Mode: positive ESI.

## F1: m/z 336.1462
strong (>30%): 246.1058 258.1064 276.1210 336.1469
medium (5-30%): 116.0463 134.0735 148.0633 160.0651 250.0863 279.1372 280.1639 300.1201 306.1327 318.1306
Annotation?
Precursor loses CH2O to 306.1327. Observed at 1.4 min.

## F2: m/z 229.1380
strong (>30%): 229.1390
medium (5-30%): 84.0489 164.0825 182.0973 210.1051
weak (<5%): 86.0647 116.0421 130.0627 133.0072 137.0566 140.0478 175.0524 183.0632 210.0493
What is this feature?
Unassigned. Observed at 0.7 min.

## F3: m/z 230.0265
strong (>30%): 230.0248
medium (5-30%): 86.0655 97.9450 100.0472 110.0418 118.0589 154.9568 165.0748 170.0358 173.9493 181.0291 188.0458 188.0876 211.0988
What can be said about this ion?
Not annotated. Observed at 1.5 min.

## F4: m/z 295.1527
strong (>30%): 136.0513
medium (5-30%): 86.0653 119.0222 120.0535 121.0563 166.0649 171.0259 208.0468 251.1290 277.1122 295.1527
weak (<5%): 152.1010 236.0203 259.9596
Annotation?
Candidate ion formulas, none certain: C12H27N2O2S2+ (score 0.10, explains 36%). Observed at 1.5 min.

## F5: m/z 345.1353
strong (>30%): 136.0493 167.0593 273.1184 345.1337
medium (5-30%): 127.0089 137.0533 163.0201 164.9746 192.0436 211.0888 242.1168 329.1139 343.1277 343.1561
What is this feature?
Ion formula probably C19H21O6+. This scan alone may not settle the call. Some main peaks are unassigned, so the spectrum may be mixed. Observed at 1.0 min.

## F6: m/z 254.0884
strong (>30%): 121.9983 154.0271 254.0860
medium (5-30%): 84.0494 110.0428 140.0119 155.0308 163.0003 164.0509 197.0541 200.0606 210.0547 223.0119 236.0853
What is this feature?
Not annotated. Observed at 1.2 min.

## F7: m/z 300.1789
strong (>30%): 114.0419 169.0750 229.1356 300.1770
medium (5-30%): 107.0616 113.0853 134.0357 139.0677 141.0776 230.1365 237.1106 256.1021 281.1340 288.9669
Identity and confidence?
Unassigned. Observed at 1.3 min.

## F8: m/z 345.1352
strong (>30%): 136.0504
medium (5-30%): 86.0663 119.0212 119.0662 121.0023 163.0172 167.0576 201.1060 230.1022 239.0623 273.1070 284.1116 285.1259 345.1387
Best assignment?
Ion formula probably C19H21O6+. This scan alone may not settle the call. Observed at 1.0 min.

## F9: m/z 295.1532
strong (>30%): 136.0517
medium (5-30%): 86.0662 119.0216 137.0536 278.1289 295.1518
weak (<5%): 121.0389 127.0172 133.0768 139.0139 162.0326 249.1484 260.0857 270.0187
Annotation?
Candidate ion formulas, none certain: C12H27N2O2S2+ (score 0.13, explains 37%). Observed at 1.6 min.

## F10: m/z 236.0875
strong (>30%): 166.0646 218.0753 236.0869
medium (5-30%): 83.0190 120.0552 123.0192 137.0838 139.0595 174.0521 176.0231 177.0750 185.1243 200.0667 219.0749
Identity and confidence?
Precursor loses H2O to 218.0753. Observed at 1.0 min.

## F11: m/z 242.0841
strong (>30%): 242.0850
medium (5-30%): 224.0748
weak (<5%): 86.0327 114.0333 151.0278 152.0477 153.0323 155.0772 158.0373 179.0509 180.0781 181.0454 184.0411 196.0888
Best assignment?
Unassigned. Observed at 0.6 min.

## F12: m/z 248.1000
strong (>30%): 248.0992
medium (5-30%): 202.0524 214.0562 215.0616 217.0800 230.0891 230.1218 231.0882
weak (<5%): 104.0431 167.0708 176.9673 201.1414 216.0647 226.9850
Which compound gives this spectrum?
Precursor loses H2O to 230.0891. Small ions: 167.0708 C9H11O3+. Observed at 1.0 min.

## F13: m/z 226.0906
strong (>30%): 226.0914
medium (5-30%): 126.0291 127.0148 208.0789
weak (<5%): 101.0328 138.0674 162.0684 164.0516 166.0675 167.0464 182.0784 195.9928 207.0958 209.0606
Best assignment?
Precursor loses H2O to 208.0789, C2H4O2 to 166.0675. Observed at 0.8 min.

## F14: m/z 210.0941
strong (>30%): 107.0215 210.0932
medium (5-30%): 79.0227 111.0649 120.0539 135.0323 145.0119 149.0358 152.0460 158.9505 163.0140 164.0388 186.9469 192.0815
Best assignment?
Precursor loses H2O to 192.0815. Observed at 1.1 min.

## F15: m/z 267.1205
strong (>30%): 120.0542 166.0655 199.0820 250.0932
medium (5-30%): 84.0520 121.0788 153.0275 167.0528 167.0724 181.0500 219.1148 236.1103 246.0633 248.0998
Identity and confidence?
Precursor loses NH3 to 250.0932, CH4S to 219.1148. Observed at 1.0 min.

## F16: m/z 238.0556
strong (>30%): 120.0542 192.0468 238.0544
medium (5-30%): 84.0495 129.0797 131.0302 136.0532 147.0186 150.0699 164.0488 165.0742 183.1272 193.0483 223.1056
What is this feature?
Unassigned. Observed at 0.6 min.

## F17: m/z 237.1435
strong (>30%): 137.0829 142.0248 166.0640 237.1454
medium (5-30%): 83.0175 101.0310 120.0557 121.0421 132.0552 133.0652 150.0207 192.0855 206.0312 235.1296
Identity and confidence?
Precursor loses C2H7N to 192.0855. Small ions: 132.0552 C7H6N3+. Observed at 1.0 min.

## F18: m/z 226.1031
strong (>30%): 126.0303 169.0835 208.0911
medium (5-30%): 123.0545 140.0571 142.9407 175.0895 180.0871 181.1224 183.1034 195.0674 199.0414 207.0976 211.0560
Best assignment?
Precursor loses H2O to 208.0911. Observed at 1.2 min.

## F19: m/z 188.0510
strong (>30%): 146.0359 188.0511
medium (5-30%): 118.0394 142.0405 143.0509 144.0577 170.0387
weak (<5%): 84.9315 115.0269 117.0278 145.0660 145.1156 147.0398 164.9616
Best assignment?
Reads as calcium adduct ion (CaC10H12O+). Estimated probability 0.72. Observed at 0.9 min.

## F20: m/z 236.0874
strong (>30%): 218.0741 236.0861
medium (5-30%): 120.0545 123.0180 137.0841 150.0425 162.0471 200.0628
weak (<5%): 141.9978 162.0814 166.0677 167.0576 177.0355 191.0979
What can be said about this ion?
No annotation. Observed at 1.1 min.

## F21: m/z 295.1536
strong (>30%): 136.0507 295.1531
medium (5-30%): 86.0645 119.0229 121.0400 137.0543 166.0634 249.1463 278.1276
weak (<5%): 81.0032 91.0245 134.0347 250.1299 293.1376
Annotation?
Unknown. Observed at 1.5 min.

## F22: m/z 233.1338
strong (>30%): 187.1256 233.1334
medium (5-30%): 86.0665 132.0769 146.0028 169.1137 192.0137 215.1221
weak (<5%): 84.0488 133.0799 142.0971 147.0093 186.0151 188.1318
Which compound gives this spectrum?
Precursor loses H2O to 215.1221. Observed at 0.6 min.

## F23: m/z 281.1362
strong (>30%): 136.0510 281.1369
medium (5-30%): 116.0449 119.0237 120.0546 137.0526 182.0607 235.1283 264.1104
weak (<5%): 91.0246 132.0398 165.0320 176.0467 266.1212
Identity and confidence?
Ion formula probably C11H17N6O3+. Estimated probability 0.57. Observed at 0.7 min.
Peak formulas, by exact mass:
- 281.1369 = precursor
- 264.1104 = C11H14N5O3+ loss of NH3
- 136.0510 = C6H6N3O+
- 132.0398 = C3H6N3O3+
- 116.0449 = C3H6N3O2+

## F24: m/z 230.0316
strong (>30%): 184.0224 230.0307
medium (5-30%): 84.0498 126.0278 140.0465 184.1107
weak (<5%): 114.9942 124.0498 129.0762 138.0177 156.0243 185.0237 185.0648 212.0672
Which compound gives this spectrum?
Small ions: 138.0177 C6H4NO3+, 124.0498 C5H6N3O+. Observed at 0.6 min.

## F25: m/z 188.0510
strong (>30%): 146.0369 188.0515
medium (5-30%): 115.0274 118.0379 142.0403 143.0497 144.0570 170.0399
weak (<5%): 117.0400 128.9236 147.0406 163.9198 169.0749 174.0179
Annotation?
Reads as calcium adduct ion (CaC10H12O+). Estimated probability 0.72. Observed at 0.9 min.

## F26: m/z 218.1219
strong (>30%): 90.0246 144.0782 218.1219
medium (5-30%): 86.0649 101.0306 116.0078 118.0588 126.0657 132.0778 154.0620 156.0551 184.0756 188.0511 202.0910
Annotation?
No annotation. Observed at 0.6 min.

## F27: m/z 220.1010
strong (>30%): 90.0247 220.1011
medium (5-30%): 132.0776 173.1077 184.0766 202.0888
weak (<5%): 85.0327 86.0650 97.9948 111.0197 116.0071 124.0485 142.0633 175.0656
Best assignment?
Precursor loses H2O to 202.0888. Observed at 0.6 min.

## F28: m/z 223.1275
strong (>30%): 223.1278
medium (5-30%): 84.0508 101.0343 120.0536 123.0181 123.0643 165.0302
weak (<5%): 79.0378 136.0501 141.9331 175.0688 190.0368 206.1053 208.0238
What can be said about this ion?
Not annotated. Observed at 0.6 min.

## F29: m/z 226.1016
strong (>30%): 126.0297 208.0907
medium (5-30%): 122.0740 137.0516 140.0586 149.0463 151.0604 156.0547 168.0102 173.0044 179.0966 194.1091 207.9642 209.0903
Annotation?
Precursor loses H2O to 208.0907. Observed at 1.2 min.

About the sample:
Organism: Homo sapiens
MS platform: maXis
Study design: Evaluation of a fecal sampling kit by LC-MS, comparing swab storage solutions of 95% versus 100% ethanol. Kit components (swabs, solutions) and solvents were run as blanks alongside human fecal swab samples.
Treatment: storage in 100% ethanol
Material: feces on swab
Study: 20200205 FecalKit LCMS Evaluation
